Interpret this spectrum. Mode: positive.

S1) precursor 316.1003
	70.0653 = 242 (C4H8N+)
	72.0810 = 140 (C4H10N+)
	81.0335 = 29 (C5H5O+)
	84.0444 = 49 (C4H6NO+)
	84.0808 = 290 (C5H10N+)
	86.0966 = 113 (C5H12N+)
	96.0443 = 29 (C5H6NO+)
	113.0212 = 36 (C3H6NaO3+)
	116.0705 = 50 (C5H10NO2+)
	122.0601 = 31 (C7H8NO+)
	129.1017 = 184
	130.0866 = 39 (C6H12NO2+)
	143.0312 = 88 (C4H8NaO4+)
	144.0653 = 32 (C6H10NO3+)
	147.1117 = 33
	154.0499 = 44 (C7H8NO3+)
	154.0848 = 31
	155.0444 = 25
	164.1071 = 42 (C10H14NO+)
	172.9520 = 27
	173.0915 = 37
	183.1488 = 28
	196.0939 = 121 (C8H15NNaO3+)
	202.0686 = 36 (C6H13NNaO5+)
	208.0586 = 35 (C8H11NNaO4+)
	211.1452 = 38
	214.9624 = 111
	226.0688 = 226 (C8H13NNaO5+)
	244.0786 = 201 (C8H15NNaO6+)
	245.1133 = 33
	255.1697 = 36
	256.9718 = 26
	267.1329 = 50
	297.1447 = 33
	298.0885 = 49
	316.1000 = 999 (C11H19NNaO8+ precursor)
Annotation: [M+Na]+ of C11H19NO8; a weak lead is N-Acetylmuramic Acid, CC(=O)NC1C(O)OC(CO)C(O)C1OC(C)C(=O)O or something close to it. Likely class: Organooxygen compounds. Eluted at 25 s.
Ranked candidates for C11H19NO8 [M+Na]+: N-Acetylmuramic Acid, CC(=O)NC1C(O)OC(CO)C(O)C1OC(C)C(=O)O (51%); CC(=O)NC(C=O)C(OCCC(=O)O)C(O)C(O)CO (5%); not listed (44%)

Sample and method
Organism: Rattus
Acquired on: Q Exactive
Preparation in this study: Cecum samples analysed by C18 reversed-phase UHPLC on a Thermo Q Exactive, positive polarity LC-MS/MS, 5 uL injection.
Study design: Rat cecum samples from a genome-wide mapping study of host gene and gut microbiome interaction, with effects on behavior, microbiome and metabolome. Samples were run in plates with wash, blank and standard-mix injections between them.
Material: cecum
Method: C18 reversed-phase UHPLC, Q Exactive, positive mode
Title: SEED - Rat Cecum
